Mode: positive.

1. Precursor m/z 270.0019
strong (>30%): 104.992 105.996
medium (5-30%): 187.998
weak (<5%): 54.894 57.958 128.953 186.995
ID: Ranked ion formulas (unconfirmed): C7H13NO4PS2+ 0.10. RT 352 s.

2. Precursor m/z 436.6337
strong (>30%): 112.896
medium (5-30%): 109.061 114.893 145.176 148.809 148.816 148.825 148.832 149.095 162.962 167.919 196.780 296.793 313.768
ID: Reads as inorganic or metal-containing ion. Estimated probability 0.80. RT 184 s.

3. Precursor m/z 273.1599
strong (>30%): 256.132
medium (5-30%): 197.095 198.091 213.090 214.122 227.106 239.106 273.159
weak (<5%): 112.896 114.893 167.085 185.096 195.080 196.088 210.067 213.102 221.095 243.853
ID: Ion C16H21N2O2+, likely [M+H]+ of C16H20N2O2; structure open. Estimated probability 0.70. RT 193 s.
Assigned peaks: 273.159 = C16H21N2O2+ (precursor); 256.132 = C16H18NO2+ (loss of NH3); 227.106 = C15H15O2+ (loss of CH6N2); 214.122 = C14H16NO+ (loss of C2H5NO); 213.090 = C14H13O2+ (loss of C2H8N2); 198.091 = C13H12NO+ (loss of C3H9NO); 197.095 = C14H13O+ (loss of C2H8N2O)

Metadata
MS platform: Thermo Fusion
Method: positive ion mode
Material: metabolite standards
Run type: standard
Data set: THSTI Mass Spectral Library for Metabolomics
